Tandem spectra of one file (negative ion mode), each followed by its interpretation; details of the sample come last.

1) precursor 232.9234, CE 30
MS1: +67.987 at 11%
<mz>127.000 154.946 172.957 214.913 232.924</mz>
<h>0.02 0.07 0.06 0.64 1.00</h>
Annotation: Reads as inorganic or metal-containing ion. Estimated probability 0.80. Elutes at 230 s.

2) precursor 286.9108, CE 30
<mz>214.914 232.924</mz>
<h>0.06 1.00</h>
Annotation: Reads as inorganic or metal-containing ion. A better scan would help confirm this. Estimated probability 0.76. Elutes at 230 s.

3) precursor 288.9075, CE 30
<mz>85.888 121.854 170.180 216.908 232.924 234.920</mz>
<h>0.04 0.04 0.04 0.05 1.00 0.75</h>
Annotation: Reads as inorganic or metal-containing ion. Estimated probability 0.80. Elutes at 237 s.

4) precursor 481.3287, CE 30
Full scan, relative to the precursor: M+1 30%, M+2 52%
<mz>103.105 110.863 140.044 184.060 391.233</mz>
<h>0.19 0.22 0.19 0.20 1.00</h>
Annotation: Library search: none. Candidate ion formulas, none certain: C26H45N2O6- (68% of fragment height). Elutes at 258 s.

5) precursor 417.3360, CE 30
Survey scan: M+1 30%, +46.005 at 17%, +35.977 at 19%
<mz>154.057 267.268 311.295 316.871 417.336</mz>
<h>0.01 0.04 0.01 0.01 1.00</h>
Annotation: C27H45O3-; most likely C27H46O3 as [M-H]-. No structure assigned. Likely class: Fatty Acyls. A better scan would help confirm this. Estimated probability 0.92. Elutes at 265 s.
Candidates for C27H46O3 [M-H]-, with the chance of each: octadecyl 3-(4-hydroxyphenyl)propanoate, CCCCCCCCCCCCCCCCCCOC(=O)CCc1ccc(O)cc1 44%; something else 56%
Peak formulas, by exact mass: 267.268 C18H35O-; 311.295 C20H39O2-; 417.336 precursor

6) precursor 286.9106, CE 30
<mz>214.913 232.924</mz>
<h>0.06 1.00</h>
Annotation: Reads as inorganic or metal-containing ion. Estimated probability 0.65. Elutes at 282 s.

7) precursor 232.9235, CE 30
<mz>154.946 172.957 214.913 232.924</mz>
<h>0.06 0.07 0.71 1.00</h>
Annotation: Reads as inorganic or metal-containing ion. Estimated probability 0.80. Elutes at 304 s.

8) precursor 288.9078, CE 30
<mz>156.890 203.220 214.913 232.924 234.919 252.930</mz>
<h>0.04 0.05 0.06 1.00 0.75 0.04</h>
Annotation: Reads as inorganic or metal-containing ion. Estimated probability 0.80. Elutes at 319 s.

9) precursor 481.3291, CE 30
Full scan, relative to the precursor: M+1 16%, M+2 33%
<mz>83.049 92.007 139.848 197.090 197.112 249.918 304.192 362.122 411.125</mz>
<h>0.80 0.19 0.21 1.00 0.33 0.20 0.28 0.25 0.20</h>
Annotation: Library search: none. Candidate ion formulas, none certain: C26H45N2O6- (47% of fragment height). Elutes at 329 s.

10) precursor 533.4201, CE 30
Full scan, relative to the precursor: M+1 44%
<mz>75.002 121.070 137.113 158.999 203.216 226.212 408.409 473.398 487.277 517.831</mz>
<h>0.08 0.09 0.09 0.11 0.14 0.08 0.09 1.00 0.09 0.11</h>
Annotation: The ion is C33H57O5-. A better scan would help confirm this. Estimated probability 0.96. Elutes at 330 s.
Peak formulas, by exact mass: 473.398 C31H53O3-

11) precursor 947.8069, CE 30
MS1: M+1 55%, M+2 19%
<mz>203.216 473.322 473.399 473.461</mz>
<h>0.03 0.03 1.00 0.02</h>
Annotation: Tentative composition C62H107O6-. A better scan would help confirm this. Estimated probability 0.86. Elutes at 331 s.
Peak formulas, by exact mass: 473.399 C31H53O3-

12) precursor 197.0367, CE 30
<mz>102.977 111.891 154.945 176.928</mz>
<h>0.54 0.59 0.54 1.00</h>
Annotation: Reads as inorganic or metal-containing ion. Estimated probability 0.65. The spectrum may be mixed. Elutes at 332 s.

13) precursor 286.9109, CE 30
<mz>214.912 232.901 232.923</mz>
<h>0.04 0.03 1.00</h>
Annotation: Reads as metal adduct ion. Estimated probability 0.62. Elutes at 338 s.

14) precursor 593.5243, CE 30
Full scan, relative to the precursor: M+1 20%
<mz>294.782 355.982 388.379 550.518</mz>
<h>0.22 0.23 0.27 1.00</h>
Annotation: Reads as inorganic or metal-containing ion. Estimated probability 0.65. Elutes at 361 s.

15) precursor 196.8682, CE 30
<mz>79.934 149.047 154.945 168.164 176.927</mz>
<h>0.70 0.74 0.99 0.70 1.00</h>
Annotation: Reads as inorganic or metal-containing ion. Estimated probability 0.65. The spectrum may be mixed. Elutes at 362 s.

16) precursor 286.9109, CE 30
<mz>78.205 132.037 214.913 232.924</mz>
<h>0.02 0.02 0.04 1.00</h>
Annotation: Reads as inorganic or metal-containing ion. Estimated probability 0.80. Elutes at 373 s.

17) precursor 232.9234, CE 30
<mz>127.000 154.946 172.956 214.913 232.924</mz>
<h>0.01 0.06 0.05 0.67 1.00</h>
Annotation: Reads as inorganic or metal-containing ion. Estimated probability 0.80. Elutes at 377 s.

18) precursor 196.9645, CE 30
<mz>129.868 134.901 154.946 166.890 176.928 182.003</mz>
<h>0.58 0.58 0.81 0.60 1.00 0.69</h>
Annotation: Reads as inorganic or metal-containing ion. Estimated probability 0.65. The spectrum may be mixed. Elutes at 410 s.

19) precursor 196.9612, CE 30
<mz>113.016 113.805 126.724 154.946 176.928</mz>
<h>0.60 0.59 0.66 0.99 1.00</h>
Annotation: Tentative composition C8H6BrO-. Some main peaks are unassigned, so the spectrum may be mixed. Elutes at 412 s.

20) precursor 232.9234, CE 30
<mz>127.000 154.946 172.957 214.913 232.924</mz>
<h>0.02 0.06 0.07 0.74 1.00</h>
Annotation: Reads as inorganic or metal-containing ion. Estimated probability 0.80. Elutes at 422 s.

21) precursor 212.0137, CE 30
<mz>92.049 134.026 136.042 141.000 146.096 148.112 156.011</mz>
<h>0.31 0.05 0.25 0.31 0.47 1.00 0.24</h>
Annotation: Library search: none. Formula: undetermined. Elutes at 422 s.

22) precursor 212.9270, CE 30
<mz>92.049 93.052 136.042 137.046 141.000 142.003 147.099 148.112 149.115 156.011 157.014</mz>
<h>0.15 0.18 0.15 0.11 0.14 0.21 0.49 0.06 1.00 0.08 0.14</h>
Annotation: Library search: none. Formula: undetermined. The spectrum may be mixed. Elutes at 427 s.

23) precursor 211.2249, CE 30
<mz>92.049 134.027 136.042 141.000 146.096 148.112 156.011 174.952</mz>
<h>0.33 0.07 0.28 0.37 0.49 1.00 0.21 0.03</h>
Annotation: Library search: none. Formula: undetermined. The spectrum may be mixed. Elutes at 444 s.

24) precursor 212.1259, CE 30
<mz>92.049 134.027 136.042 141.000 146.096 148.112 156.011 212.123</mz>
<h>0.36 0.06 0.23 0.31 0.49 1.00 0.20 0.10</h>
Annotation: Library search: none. Formula: undetermined. The spectrum may be mixed. Elutes at 449 s.

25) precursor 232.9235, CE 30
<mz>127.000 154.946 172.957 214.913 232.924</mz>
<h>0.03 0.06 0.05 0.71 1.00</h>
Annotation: Reads as inorganic or metal-containing ion. Estimated probability 0.80. Elutes at 459 s.

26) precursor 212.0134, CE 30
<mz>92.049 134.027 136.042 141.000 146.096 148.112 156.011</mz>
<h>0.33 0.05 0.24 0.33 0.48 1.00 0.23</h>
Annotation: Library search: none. Formula: undetermined. The spectrum may be mixed. Elutes at 509 s.

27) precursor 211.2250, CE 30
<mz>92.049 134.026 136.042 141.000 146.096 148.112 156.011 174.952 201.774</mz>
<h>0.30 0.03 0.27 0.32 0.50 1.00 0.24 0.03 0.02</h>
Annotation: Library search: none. Formula: undetermined. Elutes at 518 s.

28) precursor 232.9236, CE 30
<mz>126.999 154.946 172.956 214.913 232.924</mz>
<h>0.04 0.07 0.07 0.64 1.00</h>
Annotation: Reads as inorganic or metal-containing ion. Estimated probability 0.80. Elutes at 522 s.

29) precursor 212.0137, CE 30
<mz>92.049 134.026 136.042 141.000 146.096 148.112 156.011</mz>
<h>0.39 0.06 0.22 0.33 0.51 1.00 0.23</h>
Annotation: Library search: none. Formula: undetermined. The spectrum may be mixed. Elutes at 541 s.

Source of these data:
Sample origin: Homo sapiens
MS platform: Thermo Q Exactive Plus Orbitrap
Preparation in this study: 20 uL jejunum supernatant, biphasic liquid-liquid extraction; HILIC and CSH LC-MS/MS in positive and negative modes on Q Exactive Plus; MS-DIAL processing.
Run details: method: CSH, negative mode; material: jejunum lumen supernatant; time: time point 1; factor: Time point 1
Study: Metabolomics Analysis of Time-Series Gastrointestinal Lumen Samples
